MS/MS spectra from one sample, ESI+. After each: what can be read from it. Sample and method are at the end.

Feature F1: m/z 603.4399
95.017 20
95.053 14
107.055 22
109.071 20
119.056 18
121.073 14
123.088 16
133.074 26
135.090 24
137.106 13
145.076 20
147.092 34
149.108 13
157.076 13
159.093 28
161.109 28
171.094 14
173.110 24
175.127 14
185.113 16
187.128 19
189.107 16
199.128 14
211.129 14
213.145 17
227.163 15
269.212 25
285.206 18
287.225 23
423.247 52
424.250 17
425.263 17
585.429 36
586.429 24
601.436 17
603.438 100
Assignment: Precursor loses H2O to 585.429. Fragments with one fitting formula: 157.076 C10H9N2+, 145.076 C9H9N2+. RT 520 s.

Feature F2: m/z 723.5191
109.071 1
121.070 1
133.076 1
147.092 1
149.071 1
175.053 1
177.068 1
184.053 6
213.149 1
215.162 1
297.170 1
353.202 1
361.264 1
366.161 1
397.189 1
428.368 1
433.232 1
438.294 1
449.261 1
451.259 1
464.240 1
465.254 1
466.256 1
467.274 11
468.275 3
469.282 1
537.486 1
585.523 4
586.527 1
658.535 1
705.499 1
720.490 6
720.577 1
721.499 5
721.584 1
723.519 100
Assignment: Fragments with one fitting formula: 133.076 C8H9N2+. RT 527 s.

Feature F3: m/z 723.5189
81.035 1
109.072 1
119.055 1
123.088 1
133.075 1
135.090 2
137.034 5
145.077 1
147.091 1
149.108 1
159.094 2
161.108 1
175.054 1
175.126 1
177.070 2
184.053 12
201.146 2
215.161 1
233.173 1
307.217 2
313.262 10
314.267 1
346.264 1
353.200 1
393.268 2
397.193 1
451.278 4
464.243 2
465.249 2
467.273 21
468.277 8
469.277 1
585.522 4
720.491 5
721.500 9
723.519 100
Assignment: Fragments with one fitting formula: 161.108 C10H13N2+. RT 530 s.

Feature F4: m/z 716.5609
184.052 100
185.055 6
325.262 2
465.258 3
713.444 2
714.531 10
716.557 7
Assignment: Formula candidates: C40H79NO7P+ 0.50. RT 535 s.

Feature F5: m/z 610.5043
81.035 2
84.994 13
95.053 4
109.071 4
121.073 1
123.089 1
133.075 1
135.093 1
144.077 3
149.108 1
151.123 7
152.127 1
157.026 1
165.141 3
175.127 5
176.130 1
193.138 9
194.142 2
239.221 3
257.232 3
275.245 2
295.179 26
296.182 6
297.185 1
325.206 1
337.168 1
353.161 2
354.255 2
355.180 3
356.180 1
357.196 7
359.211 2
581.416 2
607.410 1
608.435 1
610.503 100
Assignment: Fragments with one fitting formula: 151.123 C9H15N2+, 149.108 C9H13N2+, 144.077 C5H10N3O2+. RT 537 s.

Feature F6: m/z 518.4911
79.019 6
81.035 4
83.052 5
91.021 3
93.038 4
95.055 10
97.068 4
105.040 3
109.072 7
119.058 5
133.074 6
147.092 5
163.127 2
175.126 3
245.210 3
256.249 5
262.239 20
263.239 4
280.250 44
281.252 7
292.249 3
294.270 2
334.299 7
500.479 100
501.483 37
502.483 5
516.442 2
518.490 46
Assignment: Precursor loses H2O to 500.479. RT 538 s.

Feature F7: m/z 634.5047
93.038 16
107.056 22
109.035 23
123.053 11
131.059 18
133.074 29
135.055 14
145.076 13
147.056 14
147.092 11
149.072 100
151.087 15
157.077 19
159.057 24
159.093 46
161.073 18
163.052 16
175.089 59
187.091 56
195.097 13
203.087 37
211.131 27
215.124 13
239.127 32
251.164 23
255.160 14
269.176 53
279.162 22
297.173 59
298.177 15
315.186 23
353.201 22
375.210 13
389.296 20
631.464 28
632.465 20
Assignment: Fragments with one fitting formula: 145.076 C9H9N2+. RT 556 s.

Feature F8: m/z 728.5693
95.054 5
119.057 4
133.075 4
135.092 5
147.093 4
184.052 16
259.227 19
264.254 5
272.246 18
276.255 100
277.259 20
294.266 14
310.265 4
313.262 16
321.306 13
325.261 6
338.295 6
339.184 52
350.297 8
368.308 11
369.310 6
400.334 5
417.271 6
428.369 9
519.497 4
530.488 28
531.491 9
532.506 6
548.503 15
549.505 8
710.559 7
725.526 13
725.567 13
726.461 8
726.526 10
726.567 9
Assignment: Tentative composition C41H78NO9+. This scan alone may not settle the call. RT 557 s.

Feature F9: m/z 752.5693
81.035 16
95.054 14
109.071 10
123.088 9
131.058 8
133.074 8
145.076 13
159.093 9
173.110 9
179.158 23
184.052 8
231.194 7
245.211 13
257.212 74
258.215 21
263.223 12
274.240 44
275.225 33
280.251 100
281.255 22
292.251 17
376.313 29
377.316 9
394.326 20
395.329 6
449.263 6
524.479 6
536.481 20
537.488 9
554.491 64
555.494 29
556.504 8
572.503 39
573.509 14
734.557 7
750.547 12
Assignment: Precursor loses C6H12O6 to 572.503. Fragments with one fitting formula: 145.076 C9H9N2+. RT 562 s.

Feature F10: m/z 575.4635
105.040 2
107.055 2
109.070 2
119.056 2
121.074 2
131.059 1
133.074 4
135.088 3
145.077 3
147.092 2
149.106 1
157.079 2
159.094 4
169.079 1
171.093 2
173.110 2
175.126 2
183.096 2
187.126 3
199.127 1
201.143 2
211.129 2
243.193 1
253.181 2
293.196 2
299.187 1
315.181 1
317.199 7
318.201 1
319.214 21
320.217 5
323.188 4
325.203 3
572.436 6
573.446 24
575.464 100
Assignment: Unassigned. RT 565 s.

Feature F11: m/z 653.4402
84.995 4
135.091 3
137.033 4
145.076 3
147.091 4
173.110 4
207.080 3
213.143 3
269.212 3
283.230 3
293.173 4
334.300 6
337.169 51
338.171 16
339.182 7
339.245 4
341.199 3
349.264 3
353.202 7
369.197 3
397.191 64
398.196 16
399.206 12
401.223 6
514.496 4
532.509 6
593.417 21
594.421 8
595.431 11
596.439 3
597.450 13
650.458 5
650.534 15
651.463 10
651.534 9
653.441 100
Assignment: Precursor loses C2H4O2 to 593.417. RT 579 s.

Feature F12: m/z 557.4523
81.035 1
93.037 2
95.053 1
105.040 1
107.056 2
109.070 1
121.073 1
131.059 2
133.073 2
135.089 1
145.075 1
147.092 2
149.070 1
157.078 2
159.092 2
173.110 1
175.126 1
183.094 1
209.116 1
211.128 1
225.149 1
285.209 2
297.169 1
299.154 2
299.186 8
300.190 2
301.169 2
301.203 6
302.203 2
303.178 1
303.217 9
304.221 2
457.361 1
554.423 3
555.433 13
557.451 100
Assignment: Fragments with one fitting formula: 145.075 C9H9N2+. RT 587 s.

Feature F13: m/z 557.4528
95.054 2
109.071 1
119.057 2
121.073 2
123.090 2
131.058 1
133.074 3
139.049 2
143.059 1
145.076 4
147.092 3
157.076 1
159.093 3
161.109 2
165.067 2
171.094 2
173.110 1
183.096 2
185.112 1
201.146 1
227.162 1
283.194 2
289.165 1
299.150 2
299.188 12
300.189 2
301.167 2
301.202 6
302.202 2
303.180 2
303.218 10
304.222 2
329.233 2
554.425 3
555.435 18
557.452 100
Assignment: Fragments with one fitting formula: 157.076 C10H9N2+, 145.076 C9H9N2+. RT 589 s.

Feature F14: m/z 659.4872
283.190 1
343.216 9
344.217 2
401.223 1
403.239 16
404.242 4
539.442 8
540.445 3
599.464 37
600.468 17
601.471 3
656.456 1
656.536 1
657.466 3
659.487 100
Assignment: Tentative composition C38H68NaO7+. RT 592 s.

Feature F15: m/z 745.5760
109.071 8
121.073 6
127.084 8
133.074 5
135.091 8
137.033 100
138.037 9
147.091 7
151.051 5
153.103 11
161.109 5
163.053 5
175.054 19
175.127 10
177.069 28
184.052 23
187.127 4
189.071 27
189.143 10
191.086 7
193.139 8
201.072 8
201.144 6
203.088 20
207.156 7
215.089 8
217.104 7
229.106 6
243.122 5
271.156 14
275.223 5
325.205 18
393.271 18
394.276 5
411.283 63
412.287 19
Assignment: Fragments with one fitting formula: 153.103 C8H13N2O+. RT 593 s.

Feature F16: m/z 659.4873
283.192 1
343.215 12
344.219 2
403.238 14
404.243 4
539.442 13 C34H60NaO3+
540.447 5
597.448 1
599.465 58 C36H64NaO5+ (C2H4O2 lost)
600.468 23
601.473 5
656.494 1
657.471 4
659.487 100 C38H68NaO7+ (precursor)
Assignment: Tentative composition C38H68NaO7+. Confidence 0.55. RT 595 s.

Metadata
Species: Sarcophyton glaucum
Acquired on: maXis
Run details: genotype: clade F; latitude and longitude as deposited: 7.27 N, 134.53 E; extract: dichloromethane-methanol (1:1); method: C18 reverse phase, ESI positive, maXis; material: soft coral tissue, dried
Data set: Sarcophyton coral samples from Palau
